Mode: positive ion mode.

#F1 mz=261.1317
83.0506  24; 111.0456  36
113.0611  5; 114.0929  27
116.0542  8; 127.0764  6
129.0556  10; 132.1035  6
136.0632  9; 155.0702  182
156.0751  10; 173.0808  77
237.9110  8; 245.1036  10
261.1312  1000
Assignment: [M+Na]+ of C10H22O6; a weak lead is pentaethylene glycol, OCCOCCOCCOCCOCCO or something close to it. Another ion of the same compound would help confirm this. (p = 0.59). Observed at 0.8 min.
Annotated peaks: 129.0556: C6H9O3+; 173.0808: C8H13O4+ loss of C2H9NaO2; 261.1312: precursor

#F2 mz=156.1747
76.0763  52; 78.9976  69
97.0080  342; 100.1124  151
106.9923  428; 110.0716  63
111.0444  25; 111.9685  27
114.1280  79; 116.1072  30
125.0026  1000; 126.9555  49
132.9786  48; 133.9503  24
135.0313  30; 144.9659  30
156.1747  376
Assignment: Ion formula C10H22N+; adduct and structure open. Much of the strong signal is not assigned to this ion. Observed at 0.6 min.

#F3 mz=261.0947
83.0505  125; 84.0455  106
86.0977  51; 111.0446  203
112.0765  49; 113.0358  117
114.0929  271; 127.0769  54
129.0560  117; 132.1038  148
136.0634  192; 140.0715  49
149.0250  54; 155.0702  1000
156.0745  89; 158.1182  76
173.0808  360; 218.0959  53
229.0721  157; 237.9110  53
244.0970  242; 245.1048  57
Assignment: No confident formula. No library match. Observed at 0.6 min.

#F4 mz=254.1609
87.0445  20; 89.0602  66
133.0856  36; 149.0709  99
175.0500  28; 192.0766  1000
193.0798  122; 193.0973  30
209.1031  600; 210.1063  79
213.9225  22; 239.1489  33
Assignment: Tentative composition C10H24NO6+. The call may need more than this one scan. Much of the strong signal is not assigned to this ion. Observed at 0.8 min.

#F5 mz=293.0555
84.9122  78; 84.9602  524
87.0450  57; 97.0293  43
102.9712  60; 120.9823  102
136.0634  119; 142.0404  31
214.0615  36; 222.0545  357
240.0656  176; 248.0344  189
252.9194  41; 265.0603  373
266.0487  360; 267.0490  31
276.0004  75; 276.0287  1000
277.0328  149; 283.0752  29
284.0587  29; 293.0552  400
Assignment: Likely iron adduct ion: FeC10H18N2O3Na+. (p = 0.80). Observed at 0.7 min.

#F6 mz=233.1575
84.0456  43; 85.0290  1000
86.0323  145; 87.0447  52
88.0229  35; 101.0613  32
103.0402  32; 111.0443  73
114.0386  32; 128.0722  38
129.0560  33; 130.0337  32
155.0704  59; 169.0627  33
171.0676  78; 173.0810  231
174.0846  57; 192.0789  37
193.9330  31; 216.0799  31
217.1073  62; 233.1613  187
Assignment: Ion formula C11H22NO4+; adduct and structure open. What was isolated is the M+1 isotope of that ion. (p = 0.96). Observed at 0.7 min.

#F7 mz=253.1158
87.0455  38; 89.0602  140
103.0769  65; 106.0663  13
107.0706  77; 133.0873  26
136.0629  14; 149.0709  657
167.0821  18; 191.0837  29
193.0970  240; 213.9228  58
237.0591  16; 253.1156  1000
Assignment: Fragments with one fitting formula: 107.0706 C4H11O3+, 89.0602 C4H9O2+. No confident formula. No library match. Observed at 0.6 min.

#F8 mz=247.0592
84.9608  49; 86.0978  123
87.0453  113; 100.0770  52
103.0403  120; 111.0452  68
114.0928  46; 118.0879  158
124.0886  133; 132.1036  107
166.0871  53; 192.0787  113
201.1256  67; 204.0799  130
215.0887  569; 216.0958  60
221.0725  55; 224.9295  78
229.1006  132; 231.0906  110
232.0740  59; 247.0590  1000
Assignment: Tentative composition C9H12KN4O2+. Another ion of the same compound would help confirm this. Observed at 0.7 min.

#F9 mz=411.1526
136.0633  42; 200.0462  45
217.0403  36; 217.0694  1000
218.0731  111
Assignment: Tentative composition C17H23N4O8+. This scan alone may not settle the call. (p = 0.51). Observed at 0.6 min.
Annotated peaks: 200.0462: C10H6N3O2+; 217.0694: C7H11N3O5+•

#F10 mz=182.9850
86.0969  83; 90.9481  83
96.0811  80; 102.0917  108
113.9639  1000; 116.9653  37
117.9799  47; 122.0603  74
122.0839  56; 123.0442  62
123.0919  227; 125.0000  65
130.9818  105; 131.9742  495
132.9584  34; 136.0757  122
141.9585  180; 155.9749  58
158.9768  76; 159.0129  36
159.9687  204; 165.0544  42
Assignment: Likely iron adduct ion: FeC5H7N2O2+. This scan alone may not settle the call. (p = 0.91). Observed at 0.6 min.

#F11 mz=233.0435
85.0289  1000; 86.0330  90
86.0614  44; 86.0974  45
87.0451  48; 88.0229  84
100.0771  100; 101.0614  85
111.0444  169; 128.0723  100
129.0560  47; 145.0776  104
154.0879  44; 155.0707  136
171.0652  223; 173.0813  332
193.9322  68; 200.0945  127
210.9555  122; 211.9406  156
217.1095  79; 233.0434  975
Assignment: Tentative composition C8H10KN4O2+. Another ion of the same compound would help confirm this. Observed at 0.6 min.

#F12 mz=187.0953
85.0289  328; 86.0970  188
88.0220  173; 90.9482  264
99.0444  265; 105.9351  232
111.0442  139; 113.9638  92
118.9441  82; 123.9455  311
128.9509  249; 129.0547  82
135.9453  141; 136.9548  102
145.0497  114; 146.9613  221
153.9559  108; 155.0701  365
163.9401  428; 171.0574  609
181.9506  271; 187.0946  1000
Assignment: Reads as inorganic or metal-containing ion. This scan alone may not settle the call. (p = 0.78). Observed at 0.7 min.

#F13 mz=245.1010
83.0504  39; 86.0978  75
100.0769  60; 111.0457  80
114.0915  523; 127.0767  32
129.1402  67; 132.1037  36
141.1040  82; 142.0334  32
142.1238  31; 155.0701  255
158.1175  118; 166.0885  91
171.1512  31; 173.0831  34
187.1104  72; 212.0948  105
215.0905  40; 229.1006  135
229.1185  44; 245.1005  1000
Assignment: Tentative composition C10H14N4NaO2+. This scan alone may not settle the call. (p = 0.80). Observed at 0.6 min.
Annotated peaks: 83.0504: C5H7O+; 100.0769: C5H10NO+; 114.0915: C6H12NO+; 127.0767: C7H11O2+; 173.0831: C9H9N4+ loss of CH5NaO2; 215.0905: C9H12N4NaO+ loss of CH2O; 245.1005: precursor

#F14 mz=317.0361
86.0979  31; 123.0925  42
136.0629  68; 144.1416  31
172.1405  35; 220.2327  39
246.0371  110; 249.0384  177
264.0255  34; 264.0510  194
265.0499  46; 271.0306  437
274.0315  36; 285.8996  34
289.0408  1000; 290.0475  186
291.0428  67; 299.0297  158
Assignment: Losses from the precursor: CO to 289.0408, CH2O2 to 271.0306. Candidate ion formulas, none certain: C12H14ClN2O4S+ 0.12. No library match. Observed at 0.8 min.

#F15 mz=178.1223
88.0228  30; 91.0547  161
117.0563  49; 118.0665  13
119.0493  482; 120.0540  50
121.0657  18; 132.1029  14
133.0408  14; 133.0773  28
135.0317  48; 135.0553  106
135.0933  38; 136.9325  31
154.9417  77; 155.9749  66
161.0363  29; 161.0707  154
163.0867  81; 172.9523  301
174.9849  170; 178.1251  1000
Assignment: Losses from the precursor: C3H9N to 119.0493. Fragments with one fitting formula: 91.0547 C7H7+. No confident formula. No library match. Observed at 0.7 min.

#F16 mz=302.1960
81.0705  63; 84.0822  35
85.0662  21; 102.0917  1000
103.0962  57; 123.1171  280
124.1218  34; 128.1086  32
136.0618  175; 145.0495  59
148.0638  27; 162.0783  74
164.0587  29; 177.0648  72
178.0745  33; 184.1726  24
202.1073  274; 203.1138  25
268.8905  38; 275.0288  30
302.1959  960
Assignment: Tentatively CC1(C)CC(OC(=O)CCC(=O)O)CC(C)(C)N1CCO (C15H27NO5, [M+H]+). (p = 0.62). Observed at 0.6 min.
Chance of each structure for C15H27NO5 [M+H]+: CC1(C)CC(OC(=O)CCC(=O)O)CC(C)(C)N1CCO, p=0.62; CC1(C)CC(O)CC(C)(C)N1CCOC(=O)CCC(=O)O, p=0.05; CCON1C(C)(C)CC(OC(=O)CCC(=O)O)CC1(C)C, p=0.04; CC(O)N1C(C)(C)CC(OC(=O)CCC(=O)O)CC1(C)C, p=0.03; something else, p=0.26
Annotated peaks: 81.0705: C6H9+; 102.0917: C5H12NO+; 123.1171: C9H15+; 136.0618: C4H10NO4+; 145.0495: C6H9O4+; 202.1073: C9H16NO4+; 302.1959: precursor

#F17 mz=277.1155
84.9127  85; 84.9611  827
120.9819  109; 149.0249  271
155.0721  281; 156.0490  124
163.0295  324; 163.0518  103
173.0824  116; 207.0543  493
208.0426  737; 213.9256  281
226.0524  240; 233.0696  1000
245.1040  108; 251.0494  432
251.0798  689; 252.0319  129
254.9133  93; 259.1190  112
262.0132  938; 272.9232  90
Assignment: Likely calcium adduct ion: CaC11H25O3S+. (p = 0.52). Observed at 0.6 min.

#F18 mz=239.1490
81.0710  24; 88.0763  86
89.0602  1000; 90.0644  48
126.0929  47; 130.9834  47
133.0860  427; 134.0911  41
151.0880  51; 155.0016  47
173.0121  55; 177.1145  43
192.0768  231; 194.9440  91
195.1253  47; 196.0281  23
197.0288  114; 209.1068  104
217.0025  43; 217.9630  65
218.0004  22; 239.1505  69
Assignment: [M+H]+ of C10H22O6; a weak lead is pentaethylene glycol, OCCOCCOCCOCCOCCO or something close to it. Likely class: Organooxygen compounds. (p = 0.64). Observed at 0.8 min.
Chance of each structure for C10H22O6 [M+H]+: pentaethylene glycol, OCCOCCOCCOCCOCCO, p=0.43; something else, p=0.57
Annotated peaks: 89.0602: C4H9O2+; 239.1505: precursor

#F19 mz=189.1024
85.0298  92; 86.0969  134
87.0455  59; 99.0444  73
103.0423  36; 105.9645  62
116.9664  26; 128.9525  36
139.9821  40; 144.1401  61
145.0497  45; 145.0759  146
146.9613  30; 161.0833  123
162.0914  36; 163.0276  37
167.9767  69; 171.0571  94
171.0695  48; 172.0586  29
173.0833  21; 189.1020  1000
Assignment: Losses from the precursor: HCN to 162.0914. Candidate ion formulas, none certain: C11H13N2O+ 0.52. Top candidate: [M+H]+ of C11H12N2O. Assuming C11H13N2O+: main product ions: 162.0914 C10H12NO+, 145.0759 C9H9N2+. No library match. Observed at 0.6 min.

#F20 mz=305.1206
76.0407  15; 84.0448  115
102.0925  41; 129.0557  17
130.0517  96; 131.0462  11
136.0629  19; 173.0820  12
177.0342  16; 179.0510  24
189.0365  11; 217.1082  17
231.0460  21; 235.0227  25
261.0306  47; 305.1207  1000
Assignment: Fragments with one fitting formula: 129.0557 C6H9O3+, 102.0925 C5H12NO+, 84.0448 C4H6NO+. No confident formula. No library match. Observed at 0.7 min.

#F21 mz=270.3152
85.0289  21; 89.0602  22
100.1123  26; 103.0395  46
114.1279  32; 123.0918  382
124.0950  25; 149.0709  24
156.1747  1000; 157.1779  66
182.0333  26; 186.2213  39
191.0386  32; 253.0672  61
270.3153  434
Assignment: Tentative composition C18H40N+. (p = 0.60). Observed at 0.8 min.
Chance of each structure for C18H40N [M]+: dihexyl(dipropyl)azanium, CCCCCC[N+](CCC)(CCC)CCCCCC, p=0.27; something else, p=0.73
Annotated peaks: 156.1747: C10H22N+; 270.3153: precursor

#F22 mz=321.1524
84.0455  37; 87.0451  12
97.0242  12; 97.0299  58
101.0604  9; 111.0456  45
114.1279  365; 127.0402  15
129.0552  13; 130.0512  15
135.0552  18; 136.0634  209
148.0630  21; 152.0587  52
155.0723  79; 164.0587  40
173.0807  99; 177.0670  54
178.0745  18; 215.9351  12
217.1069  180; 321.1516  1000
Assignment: Fragments with one fitting formula: 114.1279 C7H16N+, 84.0455 C4H6NO+. No confident formula. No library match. Observed at 0.6 min.

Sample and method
Organism or sample type: Homo sapiens
Acquired on: Q Exactive
Study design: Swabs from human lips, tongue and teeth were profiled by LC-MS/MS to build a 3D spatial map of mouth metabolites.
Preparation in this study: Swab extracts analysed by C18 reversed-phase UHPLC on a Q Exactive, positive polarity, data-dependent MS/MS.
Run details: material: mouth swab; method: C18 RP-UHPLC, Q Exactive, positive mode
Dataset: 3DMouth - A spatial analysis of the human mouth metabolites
Tags: Human, Swab, Mouth, Teeth
Accession: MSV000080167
